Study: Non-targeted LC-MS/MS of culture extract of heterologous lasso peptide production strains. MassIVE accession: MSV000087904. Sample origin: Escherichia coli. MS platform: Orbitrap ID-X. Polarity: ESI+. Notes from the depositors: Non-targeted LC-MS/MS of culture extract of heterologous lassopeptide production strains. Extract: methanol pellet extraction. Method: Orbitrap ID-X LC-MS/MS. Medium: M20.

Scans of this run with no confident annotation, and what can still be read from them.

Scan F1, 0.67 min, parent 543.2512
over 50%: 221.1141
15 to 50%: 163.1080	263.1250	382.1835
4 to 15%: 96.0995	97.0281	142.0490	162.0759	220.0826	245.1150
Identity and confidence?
Ion C20H39N4O13+, likely [M+H]+ of C20H38N4O13; structure open.

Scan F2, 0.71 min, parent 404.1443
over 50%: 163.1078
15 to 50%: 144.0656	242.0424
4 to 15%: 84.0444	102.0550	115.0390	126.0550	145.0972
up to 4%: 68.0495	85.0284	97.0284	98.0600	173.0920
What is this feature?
Fragments with one fitting formula: 163.1078 C6H15N2O3+, 145.0972 C6H13N2O2+, 144.0656 C6H10NO3+, 115.0390 C5H7O3+. Formula: undetermined. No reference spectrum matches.

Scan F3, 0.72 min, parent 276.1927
over 50%: 72.0811 [C4H10N+]	84.0812 [C5H10N+]	112.1128 [C7H14N+]
15 to 50%: 129.1394 [C7H17N2+]	130.0873	205.1201	276.1940 [C12H26N3O4+ precursor]
4 to 15%: 58.0654 [C3H8N+]	70.0654 [C4H8N+]	84.0443 [C4H6NO+]	85.0763 [C4H9N2+]	90.9770	98.0608 [C5H8NO+]	98.0977	129.1033	144.1027 [C7H14NO2+]	146.1656 [C7H20N3+]	172.0975 [C8H14NO3+]	188.0930	190.0271	202.1086	205.0505	208.8850
up to 4%: 90.1153	142.0886
Which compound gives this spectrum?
Tentative composition C12H26N3O4+. This ion alone may not settle the call.

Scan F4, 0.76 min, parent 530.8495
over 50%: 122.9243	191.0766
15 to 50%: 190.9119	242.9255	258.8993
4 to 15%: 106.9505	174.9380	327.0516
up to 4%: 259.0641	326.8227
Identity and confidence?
Likely inorganic or metal-containing ion.

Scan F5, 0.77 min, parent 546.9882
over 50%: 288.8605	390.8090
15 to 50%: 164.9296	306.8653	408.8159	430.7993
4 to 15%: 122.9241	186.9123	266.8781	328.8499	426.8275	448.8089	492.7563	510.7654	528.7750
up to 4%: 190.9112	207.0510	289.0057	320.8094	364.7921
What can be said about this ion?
Likely inorganic or metal-containing ion.

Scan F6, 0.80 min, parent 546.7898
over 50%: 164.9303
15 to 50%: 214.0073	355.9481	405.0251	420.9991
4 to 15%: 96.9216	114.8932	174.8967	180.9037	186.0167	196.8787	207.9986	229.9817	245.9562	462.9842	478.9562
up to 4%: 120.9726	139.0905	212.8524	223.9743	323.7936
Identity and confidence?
Likely inorganic or metal-containing ion.

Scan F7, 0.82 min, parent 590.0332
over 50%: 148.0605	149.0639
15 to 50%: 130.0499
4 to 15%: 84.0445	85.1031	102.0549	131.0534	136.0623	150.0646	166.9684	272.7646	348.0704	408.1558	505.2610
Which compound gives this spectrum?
Fragments with one fitting formula: 148.0605 C5H10NO4+, 130.0499 C5H8NO3+, 102.0549 C4H8NO2+, 84.0445 C4H6NO+. Formula: undetermined. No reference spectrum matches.

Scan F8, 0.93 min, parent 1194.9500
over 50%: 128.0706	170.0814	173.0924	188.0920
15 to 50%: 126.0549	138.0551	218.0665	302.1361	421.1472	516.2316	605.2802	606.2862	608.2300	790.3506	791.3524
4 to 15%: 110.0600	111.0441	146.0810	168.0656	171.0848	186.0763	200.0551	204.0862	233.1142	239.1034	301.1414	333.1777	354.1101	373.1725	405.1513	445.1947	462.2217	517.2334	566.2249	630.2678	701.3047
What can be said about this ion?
Fragments with one fitting formula: 173.0924 C7H13N2O3+, 170.0814 C8H12NO3+, 168.0656 C8H10NO3+, 146.0810 C6H12NO3+, 138.0551 C7H8NO2+, 128.0706 C6H10NO2+, 126.0549 C6H8NO2+, 111.0441 C6H7O2+, 110.0600 C6H8NO+. Formula: undetermined. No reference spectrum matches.

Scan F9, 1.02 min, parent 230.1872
over 50%: 84.0805 [C5H10N+]
15 to 50%: 58.0649 [C3H8N+]	70.0649 [C4H8N+]	72.0805 [C4H10N+]	116.0704 [C5H10NO2+]	144.1018 [C7H14NO2+]
4 to 15%: 84.0442 [C4H6NO+]	86.0962 [C5H12N+]	88.0754 [C4H10NO+]	98.0962 [C6H12N+]	115.1228 [C6H15N2+]	138.0549	142.0862 [C7H12NO2+]	161.1285 [C7H17N2O2+]
up to 4%: 130.0861
Best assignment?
Tentative composition C11H24N3O2+.

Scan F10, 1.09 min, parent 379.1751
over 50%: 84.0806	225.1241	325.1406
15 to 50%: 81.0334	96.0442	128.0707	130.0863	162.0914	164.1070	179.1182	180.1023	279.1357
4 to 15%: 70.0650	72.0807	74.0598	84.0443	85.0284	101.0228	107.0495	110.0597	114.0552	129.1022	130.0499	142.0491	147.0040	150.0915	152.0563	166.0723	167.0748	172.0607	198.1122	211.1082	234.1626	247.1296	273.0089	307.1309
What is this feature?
Fragments with one fitting formula: 166.0723 C6H8N5O+, 164.1070 C10H14NO+, 150.0915 C9H12NO+, 142.0491 C6H8NO3+, 130.0863 C6H12NO2+, 130.0499 C5H8NO3+, 129.1022 C6H13N2O+, 128.0707 C6H10NO2+, 114.0552 C5H8NO2+, 110.0597 C6H8NO+, 107.0495 C7H7O+, 101.0228 C4H5O3+, 96.0442 C5H6NO+, 84.0806 C5H10N+, 84.0443 C4H6NO+, 81.0334 C5H5O+, 74.0598 C3H8NO+, 72.0807 C4H10N+, 70.0650 C4H8N+. Formula: undetermined. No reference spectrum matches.

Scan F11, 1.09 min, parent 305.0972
over 50%: 84.0807 [C5H10N+]	142.0864 [C7H12NO2+]
15 to 50%: 84.0443 [C4H6NO+]	130.0862 [C6H12NO2+]	195.0769 [C9H11N2O3+]
4 to 15%: 58.0650 [C3H8N+]	70.0650 [C4H8N+]	72.0806 [C4H10N+]	82.0651 [C5H8N+]	96.0806 [C6H10N+]	97.0283 [C5H5O2+]	98.0964 [C6H12N+]	100.0755 [C5H10NO+]	101.0232 [C4H5O3+]	102.0549 [C4H8NO2+]	122.0714	124.1120 [C8H14N+]	128.0707 [C6H10NO2+]	130.0499 [C5H8NO3+]	142.1226 [C8H16NO+]	156.0657 [C7H10NO3+]	157.0609 [C6H9N2O3+]	165.0661 [C8H9N2O2+]	170.0815 [C8H12NO3+]	177.0666 [C9H9N2O2+]	187.1080 [C8H15N2O3+]	195.1129	205.1189 [C8H17N2O4+]	205.1548	213.1241	223.0719 [C10H11N2O4+]	241.0818 [C10H13N2O5+]
up to 4%: 85.0283	114.0917	187.1437	205.0607
What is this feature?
Ion C11H17N2O8+, likely [M+H]+ of C11H16N2O8; structure open. Class: Carboxylic acids and derivatives. A better scan would help confirm this.

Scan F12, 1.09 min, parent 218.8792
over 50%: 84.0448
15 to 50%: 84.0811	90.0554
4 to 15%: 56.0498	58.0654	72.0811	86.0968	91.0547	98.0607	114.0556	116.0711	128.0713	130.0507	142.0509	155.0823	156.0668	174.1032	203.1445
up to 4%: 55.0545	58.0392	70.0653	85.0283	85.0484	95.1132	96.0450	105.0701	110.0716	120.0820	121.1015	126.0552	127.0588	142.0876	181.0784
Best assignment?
Formula: undetermined. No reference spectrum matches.

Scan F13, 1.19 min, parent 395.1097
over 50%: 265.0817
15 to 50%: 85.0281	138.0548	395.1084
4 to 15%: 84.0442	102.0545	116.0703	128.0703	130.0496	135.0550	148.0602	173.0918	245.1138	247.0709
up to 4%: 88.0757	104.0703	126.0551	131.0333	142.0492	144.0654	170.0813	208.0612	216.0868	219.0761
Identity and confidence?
Fragments with one fitting formula: 173.0918 C7H13N2O3+, 138.0548 C7H8NO2+, 130.0496 C5H8NO3+, 128.0703 C6H10NO2+, 116.0703 C5H10NO2+, 85.0281 C4H5O2+, 84.0442 C4H6NO+. Tentative formulas, best first: C18H23N2O4S2+ (97% of fragment height); C17H19N2O9+ (97% of fragment height). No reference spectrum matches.

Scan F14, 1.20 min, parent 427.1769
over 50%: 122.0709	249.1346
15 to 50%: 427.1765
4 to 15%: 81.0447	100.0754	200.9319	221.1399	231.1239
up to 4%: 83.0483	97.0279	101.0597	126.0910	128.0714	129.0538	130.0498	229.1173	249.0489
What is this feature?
Fragments with one fitting formula: 122.0709 C6H8N3+, 100.0754 C5H10NO+. Tentative formulas, best first: C25H23N4O3+ (83% of fragment height). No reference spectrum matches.

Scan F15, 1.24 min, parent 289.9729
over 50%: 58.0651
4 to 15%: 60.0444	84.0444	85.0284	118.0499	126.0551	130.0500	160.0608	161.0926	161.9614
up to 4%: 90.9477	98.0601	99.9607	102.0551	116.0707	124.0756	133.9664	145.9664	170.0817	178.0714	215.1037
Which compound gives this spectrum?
Fragments with one fitting formula: 85.0284 C4H5O2+, 84.0444 C4H6NO+, 58.0651 C3H8N+. Formula: undetermined. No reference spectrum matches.
